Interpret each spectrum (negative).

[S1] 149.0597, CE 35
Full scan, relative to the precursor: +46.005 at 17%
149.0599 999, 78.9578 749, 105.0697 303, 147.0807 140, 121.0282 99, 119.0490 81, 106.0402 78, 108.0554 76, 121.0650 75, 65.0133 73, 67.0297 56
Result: Mass differences fit C2H4 to 121.0282, CH2O to 119.0490, CO2 to 105.0697. tR 2.4 min.

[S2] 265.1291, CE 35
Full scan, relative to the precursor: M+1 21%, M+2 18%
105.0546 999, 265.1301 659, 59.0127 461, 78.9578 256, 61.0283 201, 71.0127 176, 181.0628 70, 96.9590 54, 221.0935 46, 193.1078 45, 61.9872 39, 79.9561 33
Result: Ion C11H21O7-, likely [M-H]- of C11H22O7; structure open. tR 2.4 min.

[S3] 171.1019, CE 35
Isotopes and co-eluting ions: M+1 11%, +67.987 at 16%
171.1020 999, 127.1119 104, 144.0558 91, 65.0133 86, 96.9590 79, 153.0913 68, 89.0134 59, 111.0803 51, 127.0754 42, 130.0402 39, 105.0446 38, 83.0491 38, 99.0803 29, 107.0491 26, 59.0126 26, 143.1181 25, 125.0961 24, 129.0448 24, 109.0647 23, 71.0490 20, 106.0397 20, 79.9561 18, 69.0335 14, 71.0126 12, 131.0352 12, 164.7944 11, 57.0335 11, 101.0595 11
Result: Ion formula C9H15O3-; adduct and structure open. This scan alone may not settle the call. tR 2.2 min.

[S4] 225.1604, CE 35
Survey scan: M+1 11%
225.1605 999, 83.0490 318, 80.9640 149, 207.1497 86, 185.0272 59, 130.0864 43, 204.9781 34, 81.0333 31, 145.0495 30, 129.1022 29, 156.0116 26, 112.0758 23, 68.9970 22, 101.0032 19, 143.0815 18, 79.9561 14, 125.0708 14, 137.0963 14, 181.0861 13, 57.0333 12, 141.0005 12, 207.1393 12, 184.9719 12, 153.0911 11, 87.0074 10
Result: Ion formula C12H21N2O2-; adduct and structure open. This scan alone may not settle the call. tR 2.3 min.

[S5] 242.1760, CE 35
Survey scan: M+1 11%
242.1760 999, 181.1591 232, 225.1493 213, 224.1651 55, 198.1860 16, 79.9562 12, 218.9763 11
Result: Ion C13H24NO3-, likely [M-H]- of C13H25NO3; structure open. Class: Fatty Acyls. tR 2.1 min.
Structure candidates for C13H25NO3 [M-H]-, most likely first: 13-amino-13-oxotridecanoic acid, NC(=O)CCCCCCCCCCCC(=O)O (in silico) 0.20 | none of these 0.80
Peak formulas, by exact mass: m/z 242.1760 precursor | m/z 225.1493 C13H21O3- | m/z 224.1651 C13H22NO2- | m/z 198.1860 C12H24NO-

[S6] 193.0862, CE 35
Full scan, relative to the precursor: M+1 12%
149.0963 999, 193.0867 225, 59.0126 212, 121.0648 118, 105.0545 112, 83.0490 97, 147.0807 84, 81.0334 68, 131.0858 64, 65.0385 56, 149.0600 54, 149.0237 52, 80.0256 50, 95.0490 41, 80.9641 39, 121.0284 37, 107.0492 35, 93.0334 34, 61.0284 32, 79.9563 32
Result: Mass differences fit CO2 to 149.0963. Low-mass fragments fit 80.0256 C3H2N3-. tR 2.4 min.

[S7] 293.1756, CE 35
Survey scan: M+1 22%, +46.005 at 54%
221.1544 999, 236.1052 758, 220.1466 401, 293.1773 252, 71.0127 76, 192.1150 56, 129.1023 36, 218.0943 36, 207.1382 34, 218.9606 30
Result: Ion C17H25O4-, likely [M-H]- of C17H26O4; structure open. This scan alone may not settle the call. tR 2.4 min.
Peak formulas, by exact mass: m/z 293.1773 precursor | m/z 236.1052 C13H16O4-• | m/z 221.1544 C14H21O2- | m/z 220.1466 C14H20O2-•

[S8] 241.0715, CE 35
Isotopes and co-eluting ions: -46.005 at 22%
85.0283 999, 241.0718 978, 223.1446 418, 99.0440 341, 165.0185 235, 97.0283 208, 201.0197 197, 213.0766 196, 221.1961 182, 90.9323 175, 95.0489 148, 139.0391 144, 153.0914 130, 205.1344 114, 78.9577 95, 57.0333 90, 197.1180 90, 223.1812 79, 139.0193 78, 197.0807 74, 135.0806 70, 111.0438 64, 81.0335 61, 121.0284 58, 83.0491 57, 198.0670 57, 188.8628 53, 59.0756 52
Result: Best ion formula, uncertain: C11H13O6-. tR 2.3 min.

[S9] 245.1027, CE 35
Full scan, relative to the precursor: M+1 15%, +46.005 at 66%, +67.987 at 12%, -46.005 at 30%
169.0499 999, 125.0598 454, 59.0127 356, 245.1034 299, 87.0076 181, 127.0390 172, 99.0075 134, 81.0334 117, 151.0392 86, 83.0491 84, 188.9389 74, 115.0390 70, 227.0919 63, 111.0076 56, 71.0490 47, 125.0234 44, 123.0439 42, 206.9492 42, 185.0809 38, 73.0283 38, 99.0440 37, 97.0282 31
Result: Best ion formula, uncertain: C11H17O6-. tR 2.4 min.

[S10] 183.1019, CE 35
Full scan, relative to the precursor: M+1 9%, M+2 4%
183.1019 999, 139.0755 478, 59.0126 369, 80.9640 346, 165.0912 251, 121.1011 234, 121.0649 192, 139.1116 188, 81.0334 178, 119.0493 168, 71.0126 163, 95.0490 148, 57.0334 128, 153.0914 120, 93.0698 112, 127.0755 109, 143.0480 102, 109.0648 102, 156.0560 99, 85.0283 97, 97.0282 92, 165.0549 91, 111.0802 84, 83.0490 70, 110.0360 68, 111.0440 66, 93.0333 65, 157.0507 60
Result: Best ion formula, uncertain: C10H15O3-. This scan alone may not settle the call. tR 2.4 min.

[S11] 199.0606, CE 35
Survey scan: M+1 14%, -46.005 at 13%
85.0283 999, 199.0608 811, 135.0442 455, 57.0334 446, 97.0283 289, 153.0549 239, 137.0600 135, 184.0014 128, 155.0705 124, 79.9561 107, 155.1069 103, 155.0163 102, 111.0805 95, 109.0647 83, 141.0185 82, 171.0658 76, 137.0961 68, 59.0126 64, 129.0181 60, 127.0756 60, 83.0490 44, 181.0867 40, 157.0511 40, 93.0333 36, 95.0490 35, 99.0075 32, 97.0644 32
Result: Best ion formula, uncertain: C9H11O5-. Another ion of the same compound would help confirm this. tR 2.4 min.

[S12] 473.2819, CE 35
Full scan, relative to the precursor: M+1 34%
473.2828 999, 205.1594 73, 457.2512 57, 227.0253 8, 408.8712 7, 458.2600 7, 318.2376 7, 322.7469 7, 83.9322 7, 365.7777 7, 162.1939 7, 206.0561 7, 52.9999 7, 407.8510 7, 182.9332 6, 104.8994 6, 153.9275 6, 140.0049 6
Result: Best ion formula, uncertain: C28H42O4P-. This scan alone may not settle the call. tR 2.2 min.
Structure candidates for C28H43O4P [M-H]-, most likely first: bis(3,5-ditert-butyl-4-hydroxyphenyl)phosphinic acid, CC(C)(C)c1cc(P(=O)(O)c2cc(C(C)(C)C)c(O)c(C(C)(C)C)c2)cc(C(C)(C)C)c1O 0.23 | bis(2,4-ditert-butylphenyl) hydrogen phosphate, CC(C)(C)c1ccc(OP(=O)(O)Oc2ccc(C(C)(C)C)cc2C(C)(C)C)c(C(C)(C)C)c1 0.10 | CC(C)(C)CC(C)(C)c1ccc(OP(=O)(O)Oc2ccc(C(C)(C)CC(C)(C)C)cc2)cc1 0.04 | none of these 0.63
Peak formulas, by exact mass: m/z 473.2828 precursor | m/z 457.2512 C27H38O4P- | m/z 205.1594 C14H21O-

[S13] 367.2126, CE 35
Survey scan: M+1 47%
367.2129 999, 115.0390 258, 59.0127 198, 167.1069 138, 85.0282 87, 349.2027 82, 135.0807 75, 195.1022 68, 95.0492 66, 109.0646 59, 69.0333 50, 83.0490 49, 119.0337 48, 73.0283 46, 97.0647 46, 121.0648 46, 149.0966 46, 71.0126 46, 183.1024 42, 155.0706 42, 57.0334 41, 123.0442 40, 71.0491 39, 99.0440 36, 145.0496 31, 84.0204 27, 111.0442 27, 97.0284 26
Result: Best ion formula, uncertain: C20H31O6-. This scan alone may not settle the call. tR 2.3 min.

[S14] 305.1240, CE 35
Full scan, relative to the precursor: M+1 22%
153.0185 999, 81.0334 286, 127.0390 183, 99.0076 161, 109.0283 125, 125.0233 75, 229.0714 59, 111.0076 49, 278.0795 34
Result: Ion C13H21O8-, likely [M-H]- of C13H22O8; structure open. tR 2.3 min.

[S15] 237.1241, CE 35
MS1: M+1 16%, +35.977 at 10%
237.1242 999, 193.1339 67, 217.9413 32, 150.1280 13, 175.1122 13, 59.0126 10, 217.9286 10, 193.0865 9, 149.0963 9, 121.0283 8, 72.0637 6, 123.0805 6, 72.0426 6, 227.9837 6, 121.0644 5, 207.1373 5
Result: Ion formula C12H17N2O3-; adduct and structure open. This scan alone may not settle the call. tR 2.3 min.

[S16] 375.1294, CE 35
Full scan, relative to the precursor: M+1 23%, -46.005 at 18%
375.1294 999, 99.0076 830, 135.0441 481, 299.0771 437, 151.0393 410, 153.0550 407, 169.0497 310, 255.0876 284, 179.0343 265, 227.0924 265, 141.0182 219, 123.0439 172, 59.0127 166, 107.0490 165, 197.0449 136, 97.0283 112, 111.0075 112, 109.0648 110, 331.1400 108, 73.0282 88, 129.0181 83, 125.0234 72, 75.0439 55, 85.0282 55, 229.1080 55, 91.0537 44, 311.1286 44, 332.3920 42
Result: Ion formula C16H23O10-; adduct and structure open. tR 2.2 min.

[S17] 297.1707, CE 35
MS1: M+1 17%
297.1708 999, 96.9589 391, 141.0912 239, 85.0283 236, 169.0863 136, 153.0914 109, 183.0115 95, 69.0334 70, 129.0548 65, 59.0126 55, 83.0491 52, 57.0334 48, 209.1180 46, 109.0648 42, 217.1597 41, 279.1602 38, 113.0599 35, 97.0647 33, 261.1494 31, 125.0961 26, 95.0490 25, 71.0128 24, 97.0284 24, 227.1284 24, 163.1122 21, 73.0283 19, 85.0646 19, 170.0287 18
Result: Ion formula C16H25O5-; adduct and structure open. This scan alone may not settle the call. tR 2.3 min.

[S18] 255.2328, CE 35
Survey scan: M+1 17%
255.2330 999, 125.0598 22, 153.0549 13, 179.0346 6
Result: Ion C16H31O2-, likely [M-H]- of C16H32O2; structure open. tR 2.3 min.

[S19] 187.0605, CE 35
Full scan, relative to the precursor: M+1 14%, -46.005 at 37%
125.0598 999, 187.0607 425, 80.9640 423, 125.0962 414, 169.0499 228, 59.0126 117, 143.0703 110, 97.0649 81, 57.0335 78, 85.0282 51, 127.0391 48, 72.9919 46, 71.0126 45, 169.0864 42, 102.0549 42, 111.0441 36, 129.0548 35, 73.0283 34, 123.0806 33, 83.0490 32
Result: Best ion formula, uncertain: C8H11O5-. This scan alone may not settle the call. tR 2.4 min.

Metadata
MS platform: Q Exactive
Run details: method: HILIC negative mode DDA; run type: pooled QC; material: Marine particulate matter; chromatography: HILIC; SeQuant ZIC- pHILIC (150 x 2.1mm,5um)
Title: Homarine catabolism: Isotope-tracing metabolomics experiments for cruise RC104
